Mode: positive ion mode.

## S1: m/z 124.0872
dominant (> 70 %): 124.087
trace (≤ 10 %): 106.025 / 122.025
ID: Composition C6H10N3+; not identified further. A better scan would help confirm this. It comes off at 12.9 min.

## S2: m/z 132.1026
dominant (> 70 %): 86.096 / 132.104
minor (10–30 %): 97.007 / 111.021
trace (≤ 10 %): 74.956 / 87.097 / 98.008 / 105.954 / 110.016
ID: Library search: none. Ranked ion formulas (unconfirmed): C6H14NO2+ 0.35. Neutral losses: CH2O2 to 86.096. Small ions: 86.096 C5H12N+. Possible markers: 86.096 (leucine or isoleucine immonium). It comes off at 12.9 min.

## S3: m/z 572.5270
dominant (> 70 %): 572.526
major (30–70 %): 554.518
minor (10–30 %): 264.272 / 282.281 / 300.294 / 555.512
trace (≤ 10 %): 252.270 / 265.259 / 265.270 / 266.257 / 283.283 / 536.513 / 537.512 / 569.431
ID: A weak lead: Cer 34:0;O4, C34H69NO5, [M+H]+. A better scan would help confirm this. It comes off at 12.9 min.
Fragment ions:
252.270 = C17H34N+
282.281 = C18H36NO+
554.518 = C34H68NO4+
572.526 = C34H70NO5+ (precursor)

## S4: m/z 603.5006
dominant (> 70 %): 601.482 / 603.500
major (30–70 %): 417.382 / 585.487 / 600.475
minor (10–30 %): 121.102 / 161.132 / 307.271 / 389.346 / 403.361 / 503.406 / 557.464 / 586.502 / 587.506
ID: Composition C38H67O5+; not identified further. It comes off at 12.9 min.

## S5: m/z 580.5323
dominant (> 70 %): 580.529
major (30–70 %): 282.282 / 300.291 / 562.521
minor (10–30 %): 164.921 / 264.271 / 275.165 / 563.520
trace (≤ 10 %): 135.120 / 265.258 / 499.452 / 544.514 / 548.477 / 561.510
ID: Likely formula C36H69NO4 ([M+H]+, ion C36H70NO4+). It comes off at 12.9 min.

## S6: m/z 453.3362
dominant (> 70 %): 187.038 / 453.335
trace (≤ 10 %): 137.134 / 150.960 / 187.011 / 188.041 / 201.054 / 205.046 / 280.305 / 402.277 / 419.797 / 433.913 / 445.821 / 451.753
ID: Best ion formula, uncertain: C30H45O3+. A better scan would help confirm this. It comes off at 12.9 min.
Fragment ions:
187.038 = C11H7O3+
453.335 = C30H45O3+ (precursor)

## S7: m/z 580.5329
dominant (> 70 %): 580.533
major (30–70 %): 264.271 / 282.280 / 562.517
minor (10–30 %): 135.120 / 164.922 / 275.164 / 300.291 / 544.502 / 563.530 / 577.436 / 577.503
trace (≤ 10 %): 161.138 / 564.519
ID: Likely formula C36H69NO4 ([M+H]+, ion C36H70NO4+). It comes off at 12.9 min.

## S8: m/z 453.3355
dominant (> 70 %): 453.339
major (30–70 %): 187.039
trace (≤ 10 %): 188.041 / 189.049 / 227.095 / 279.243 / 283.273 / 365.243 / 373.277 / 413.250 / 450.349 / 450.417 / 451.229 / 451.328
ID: Best ion formula, uncertain: C30H45O3+. A better scan would help confirm this. It comes off at 12.9 min.
Fragment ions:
187.039 = C11H7O3+
453.339 = C30H45O3+ (precursor)

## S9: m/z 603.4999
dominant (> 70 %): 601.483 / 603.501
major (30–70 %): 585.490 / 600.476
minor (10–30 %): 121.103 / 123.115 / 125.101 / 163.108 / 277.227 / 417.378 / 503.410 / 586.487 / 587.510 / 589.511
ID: Composition C38H67O5+; not identified further. It comes off at 12.9 min.

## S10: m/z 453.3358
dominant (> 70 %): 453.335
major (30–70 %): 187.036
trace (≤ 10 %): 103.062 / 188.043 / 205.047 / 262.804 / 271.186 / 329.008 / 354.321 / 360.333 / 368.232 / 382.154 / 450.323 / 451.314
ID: Best ion formula, uncertain: C30H45O3+. A better scan would help confirm this. It comes off at 12.9 min.

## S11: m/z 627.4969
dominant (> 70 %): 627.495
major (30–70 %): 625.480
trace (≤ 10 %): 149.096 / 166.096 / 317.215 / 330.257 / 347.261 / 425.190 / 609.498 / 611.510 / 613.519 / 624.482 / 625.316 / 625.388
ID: Best ion formula, uncertain: C40H67O5+. A better scan would help confirm this. It comes off at 13.1 min.

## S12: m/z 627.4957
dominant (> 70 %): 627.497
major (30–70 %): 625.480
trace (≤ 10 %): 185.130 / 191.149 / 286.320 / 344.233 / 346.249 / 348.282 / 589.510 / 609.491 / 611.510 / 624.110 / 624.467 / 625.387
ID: Best ion formula, uncertain: C40H67O5+. A better scan would help confirm this. It comes off at 13.1 min.

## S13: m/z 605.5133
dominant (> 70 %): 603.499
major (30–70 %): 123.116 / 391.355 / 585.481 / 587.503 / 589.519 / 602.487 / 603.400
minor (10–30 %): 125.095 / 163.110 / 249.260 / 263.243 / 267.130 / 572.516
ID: Best ion formula, uncertain: C38H69O5+. A better scan would help confirm this. It comes off at 13.1 min.

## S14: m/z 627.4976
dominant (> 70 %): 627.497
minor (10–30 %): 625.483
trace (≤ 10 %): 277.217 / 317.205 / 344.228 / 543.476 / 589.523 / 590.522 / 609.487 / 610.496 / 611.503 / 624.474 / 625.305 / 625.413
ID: Best ion formula, uncertain: C40H67O5+. A better scan would help confirm this. It comes off at 13.1 min.

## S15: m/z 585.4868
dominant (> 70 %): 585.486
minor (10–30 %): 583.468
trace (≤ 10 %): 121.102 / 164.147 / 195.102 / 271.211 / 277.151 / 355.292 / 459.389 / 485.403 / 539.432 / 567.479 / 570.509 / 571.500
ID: Best ion formula, uncertain: C38H65O4+. A better scan would help confirm this. It comes off at 13.1 min.

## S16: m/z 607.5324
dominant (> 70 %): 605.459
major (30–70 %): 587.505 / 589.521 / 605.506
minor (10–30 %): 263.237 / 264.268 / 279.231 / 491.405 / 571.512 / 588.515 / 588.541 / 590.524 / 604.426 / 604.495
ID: Best ion formula, uncertain: C38H71O5+. It comes off at 13.1 min.

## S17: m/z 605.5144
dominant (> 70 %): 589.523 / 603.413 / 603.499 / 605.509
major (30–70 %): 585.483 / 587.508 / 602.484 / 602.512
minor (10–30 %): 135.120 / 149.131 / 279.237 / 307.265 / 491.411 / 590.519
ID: Composition C38H69O5+; not identified further. A better scan would help confirm this. It comes off at 13.1 min.

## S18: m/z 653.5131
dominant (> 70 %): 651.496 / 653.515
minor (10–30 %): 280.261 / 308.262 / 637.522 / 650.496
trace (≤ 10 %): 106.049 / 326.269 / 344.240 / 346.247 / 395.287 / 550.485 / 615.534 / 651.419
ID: Best ion formula, uncertain: C37H69N2O7+. It comes off at 13.2 min.

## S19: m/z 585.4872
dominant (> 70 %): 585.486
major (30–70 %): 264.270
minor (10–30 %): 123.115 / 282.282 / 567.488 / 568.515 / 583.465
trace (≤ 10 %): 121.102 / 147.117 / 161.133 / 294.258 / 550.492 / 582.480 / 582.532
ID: Composition C38H65O4+; not identified further. A better scan would help confirm this. It comes off at 13.2 min.

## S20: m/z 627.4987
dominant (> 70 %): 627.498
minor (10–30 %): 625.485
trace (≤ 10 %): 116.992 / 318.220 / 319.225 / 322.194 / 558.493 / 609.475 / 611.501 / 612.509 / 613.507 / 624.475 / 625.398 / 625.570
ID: Best ion formula, uncertain: C40H67O5+. A better scan would help confirm this. It comes off at 13.2 min.

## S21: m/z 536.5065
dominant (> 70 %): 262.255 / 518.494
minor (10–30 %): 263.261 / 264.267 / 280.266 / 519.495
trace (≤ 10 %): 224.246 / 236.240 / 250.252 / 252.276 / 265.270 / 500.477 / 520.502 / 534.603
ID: Composition C34H66NO3+; not identified further. A better scan would help confirm this. It comes off at 13.2 min.

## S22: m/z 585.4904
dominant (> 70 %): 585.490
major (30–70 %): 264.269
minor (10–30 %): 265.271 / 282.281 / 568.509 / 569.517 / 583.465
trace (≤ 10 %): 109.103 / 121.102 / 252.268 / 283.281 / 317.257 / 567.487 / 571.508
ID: Best ion formula, uncertain: C38H65O4+. A better scan would help confirm this. Some main peaks are unassigned, so the spectrum may be mixed. It comes off at 13.2 min.

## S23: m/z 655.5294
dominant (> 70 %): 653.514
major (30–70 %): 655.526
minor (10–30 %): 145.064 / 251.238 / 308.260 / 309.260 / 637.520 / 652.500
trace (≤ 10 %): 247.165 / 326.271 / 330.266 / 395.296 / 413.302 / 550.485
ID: Likely formula C37H70N2O7 ([M+H]+, ion C37H71N2O7+). It comes off at 13.2 min.

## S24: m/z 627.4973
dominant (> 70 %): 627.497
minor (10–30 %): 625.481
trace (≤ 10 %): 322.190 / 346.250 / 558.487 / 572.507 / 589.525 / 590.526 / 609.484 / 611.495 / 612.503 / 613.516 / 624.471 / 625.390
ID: Best ion formula, uncertain: C40H67O5+. A better scan would help confirm this. It comes off at 13.2 min.

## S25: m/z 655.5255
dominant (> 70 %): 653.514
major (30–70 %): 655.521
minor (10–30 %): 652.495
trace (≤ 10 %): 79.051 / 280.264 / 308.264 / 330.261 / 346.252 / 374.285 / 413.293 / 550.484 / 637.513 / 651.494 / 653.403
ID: Composition C37H71N2O7+; not identified further. A better scan would help confirm this. It comes off at 13.2 min.

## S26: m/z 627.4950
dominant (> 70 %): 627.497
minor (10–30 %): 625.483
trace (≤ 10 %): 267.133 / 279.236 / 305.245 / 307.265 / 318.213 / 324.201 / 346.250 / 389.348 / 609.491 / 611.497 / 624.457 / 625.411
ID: Best ion formula, uncertain: C38H68NaO5+. Another ion of the same compound would help confirm this. It comes off at 13.2 min.

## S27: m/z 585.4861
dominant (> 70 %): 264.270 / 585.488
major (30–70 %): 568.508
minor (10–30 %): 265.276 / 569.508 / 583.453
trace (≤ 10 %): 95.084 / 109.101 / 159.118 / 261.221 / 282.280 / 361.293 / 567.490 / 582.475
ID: Best ion formula, uncertain: C33H65N2O6+. It comes off at 13.2 min.
Possible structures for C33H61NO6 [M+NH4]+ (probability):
CCCCCCCCCCCCCC=CC(O)C(COC(=O)CCC(=O)OC(C)C)NC(=O)CCCCCCC (0.10)
something else (0.90)
Fragment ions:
109.101 = C8H13+
261.221 = C18H29O+
264.270 = C18H34N+
282.280 = C18H36NO+
361.293 = C20H41O5+
585.488 = C33H65N2O6+ (precursor)

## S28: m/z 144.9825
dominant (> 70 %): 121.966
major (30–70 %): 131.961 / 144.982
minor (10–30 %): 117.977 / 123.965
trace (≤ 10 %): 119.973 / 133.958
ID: Reads as inorganic or metal-containing ion. It comes off at 13.2 min.

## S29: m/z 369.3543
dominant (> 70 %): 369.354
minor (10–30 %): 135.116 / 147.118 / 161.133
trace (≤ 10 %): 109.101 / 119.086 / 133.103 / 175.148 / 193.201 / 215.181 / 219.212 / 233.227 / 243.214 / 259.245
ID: [M+H-2H2O]+ of C27H48O2; a weak lead is 5beta-cholestane-3alpha,7alpha-diol, CC(C)CCCC(C)C1CCC2C3C(O)CC4CC(O)CCC4(C)C3CCC12C or something close to it. It comes off at 13.3 min.
Possible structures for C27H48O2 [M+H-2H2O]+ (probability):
5-beta-cholestan-3-beta,6-beta-diol, CC(C)CCCC(C)C1CCC2C3CC(O)C4CC(O)CCC4(C)C3CCC12C (0.13)
CC(C)CCCC(C)C1CCC2C3CCC4CC(O)CC(O)C4(C)C3CCC12C (0.06)
5beta-cholestane-3alpha,7alpha-diol, CC(C)CCCC(C)C1CCC2C3C(O)CC4CC(O)CCC4(C)C3CCC12C (0.05)
5alpha-Hydroxycholesterol, CC(C)CCCC(C)C1CCC2C3CCC4(O)CC(O)CCC4(C)C3CCC12C (0.05)
something else (0.71)
Fragment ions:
109.101 = C8H13+
119.086 = C9H11+
135.116 = C10H15+
161.133 = C12H17+
175.148 = C13H19+
219.212 = C16H27+
233.227 = C17H29+
369.354 = C27H45+ (precursor)

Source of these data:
Organism: Mus musculus
Instrument: maXis
Antibiotics: none
Time: 11 months
Treatment: high-fat diet
Extract: ethanol-water (9:1)
Method: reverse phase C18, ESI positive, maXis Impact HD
Material: feces
Health: obese no IgA
Genotype: Iga knockout
Strain: C57Bl/6
Data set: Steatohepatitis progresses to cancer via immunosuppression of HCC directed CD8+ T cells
